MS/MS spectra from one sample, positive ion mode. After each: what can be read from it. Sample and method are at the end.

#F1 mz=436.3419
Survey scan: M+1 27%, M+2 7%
51.067 7
57.924 5
59.061 6
71.086 13 C5H11+
73.085 6
74.096 6
95.956 5
149.023 100 C8H5O3+
167.035 16
Result: Likely formula C26H42O4 ([M+NH4]+, ion C26H46NO4+). Likely class: Benzene and substituted derivatives. (p = 0.91). Retention time: 1142 s. Energy setting: 30.
Chance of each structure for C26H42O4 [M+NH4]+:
- Dinonyl phthalate, CCCCCCCCCOC(=O)c1ccccc1C(=O)OCCCCCCCCC: 0.11
- Octyl decyl phthalate, CCCCCCCCCCOC(=O)c1ccccc1C(=O)OCCCCCCCC: 0.05
- 1-O-heptyl 2-O-undecyl benzene-1,2-dicarboxylate, CCCCCCCCCCCOC(=O)c1ccccc1C(=O)OCCCCCCC: 0.04
- bis(2-ethylheptyl) benzene-1,2-dicarboxylate, CCCCCC(CC)COC(=O)c1ccccc1C(=O)OCC(CC)CCCCC: 0.03
- none of these: 0.77

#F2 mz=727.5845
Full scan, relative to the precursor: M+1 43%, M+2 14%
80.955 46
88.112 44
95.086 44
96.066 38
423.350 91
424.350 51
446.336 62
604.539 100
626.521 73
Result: Ion formula C44H80NaO6+; adduct and structure open. This scan alone may not settle the call. Retention time: 1143 s. Energy setting: 30.

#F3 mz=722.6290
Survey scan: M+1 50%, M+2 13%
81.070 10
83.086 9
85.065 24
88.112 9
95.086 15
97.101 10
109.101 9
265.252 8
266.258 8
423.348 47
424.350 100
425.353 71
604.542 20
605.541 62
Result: Ion formula C44H84NO6+; adduct and structure open. Retention time: 1143 s. Energy setting: 30.

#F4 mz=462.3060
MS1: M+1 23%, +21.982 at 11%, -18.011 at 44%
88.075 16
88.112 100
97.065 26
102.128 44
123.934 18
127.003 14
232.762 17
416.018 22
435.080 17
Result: Ranked ion formulas (unconfirmed): C23H44NO8+ (score 0.67, explains 55%). Assuming C23H44NO8+: main product ions: 102.128 C6H16N+, 97.065 C6H9O+, 88.112 C5H14N+, 88.075 C4H10NO+. Retention time: 1143 s. Energy setting: 30.

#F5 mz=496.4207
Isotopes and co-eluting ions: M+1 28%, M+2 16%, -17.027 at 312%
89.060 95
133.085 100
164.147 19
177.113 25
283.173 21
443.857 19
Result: Likely formula C26H54O7 ([M+NH4]+, ion C26H58NO7+). (p = 0.89). Retention time: 1143 s. Energy setting: 30.
Chance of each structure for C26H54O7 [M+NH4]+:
- 3,6,9,12,15,18-Hexaoxadotriacontan-1-ol, CCCCCCCCCCCCCCOCCOCCOCCOCCOCCOCCO: 0.30
- CCCCCCCCCCCCC(C)OCCOCCOCCOCCOCCOCCO (in silico): 0.07
- none of these: 0.63

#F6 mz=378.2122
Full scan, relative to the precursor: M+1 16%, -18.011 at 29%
65.975 63
74.096 100 C4H12N+
88.112 88 C5H14N+
97.064 74 C6H9O+
101.059 75 C5H9O2+
Result: Best ion formula, uncertain: C17H32NO8+. (p = 0.85). Retention time: 1144 s. Energy setting: 30.

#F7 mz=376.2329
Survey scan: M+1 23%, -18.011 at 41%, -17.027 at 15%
59.060 20
88.112 100 C5H14N+
340.155 19
374.425 23
Result: Best ion formula, uncertain: C18H34NO7+. Another ion of the same compound would help confirm this. (p = 0.63). Retention time: 1144 s. Energy setting: 30.

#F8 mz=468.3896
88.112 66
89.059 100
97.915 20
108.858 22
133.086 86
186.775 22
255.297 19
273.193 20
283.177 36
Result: Best ion formula, uncertain: C24H54NO7+. This scan alone may not settle the call. (p = 0.70) The spectrum may be mixed. Retention time: 1145 s. Energy setting: 30.

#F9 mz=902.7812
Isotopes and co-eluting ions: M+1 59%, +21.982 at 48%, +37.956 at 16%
95.086 49 C7H11+
109.101 37 C8H13+
587.505 100
599.503 89 C39H67O4+
740.149 30
Result: Ion formula C56H104NO7+; adduct and structure open. Likely class: Glycerolipids. This scan alone may not settle the call. (p = 0.95). Retention time: 1145 s. Energy setting: 30.

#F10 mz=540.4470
88.112 33
89.060 80
133.086 100
135.101 16 C6H15O3+
219.931 14
256.263 20 C16H34NO+
267.893 15
327.202 19
328.348 15
Result: Best ion formula, uncertain: C28H62NO8+. Likely class: Organooxygen compounds. (p = 0.69) The spectrum may be mixed. Retention time: 1145 s. Energy setting: 30.

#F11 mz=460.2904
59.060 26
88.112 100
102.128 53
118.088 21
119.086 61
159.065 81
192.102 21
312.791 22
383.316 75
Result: Low-mass fragments fit 119.086 C9H11+, 102.128 C6H16N+, 88.112 C5H14N+, 59.060 C2H7N2+. The spectrum may be mixed. Retention time: 1145 s. Energy setting: 30.

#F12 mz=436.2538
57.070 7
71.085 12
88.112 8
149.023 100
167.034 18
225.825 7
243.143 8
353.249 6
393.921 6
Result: Low-mass fragments fit 71.085 C5H11+, 57.070 C4H9+. The spectrum may be mixed. Retention time: 1145 s. Energy setting: 30.

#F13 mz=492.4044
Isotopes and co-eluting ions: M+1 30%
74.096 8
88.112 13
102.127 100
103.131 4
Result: Best ion formula, uncertain: C30H54NO4+. (p = 0.80). Retention time: 1145 s. Energy setting: 30.

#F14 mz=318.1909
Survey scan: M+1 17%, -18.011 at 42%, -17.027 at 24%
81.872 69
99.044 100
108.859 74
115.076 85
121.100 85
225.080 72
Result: Best ion formula, uncertain: C15H28NO6+. Some main peaks are unassigned, so the spectrum may be mixed. Retention time: 1146 s. Energy setting: 30.

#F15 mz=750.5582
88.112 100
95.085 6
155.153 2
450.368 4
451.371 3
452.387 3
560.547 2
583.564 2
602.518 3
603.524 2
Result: Low-mass fragments fit 95.085 C7H11+, 88.112 C5H14N+. The spectrum may be mixed. Retention time: 1146 s. Energy setting: 30.

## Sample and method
Sample origin: Caenorhabditis elegans
Instrument: Thermo Orbitrap ID-X Tribrid
Time: day 1 adult
Medium: NGM plates with OP50, 51 mM NaCl
Method: positive mode lipidomics, C18
Material: whole worms (day 1 adults)
Genotype: wild type
This injection: sample source: C.Elegans tissue
Dataset: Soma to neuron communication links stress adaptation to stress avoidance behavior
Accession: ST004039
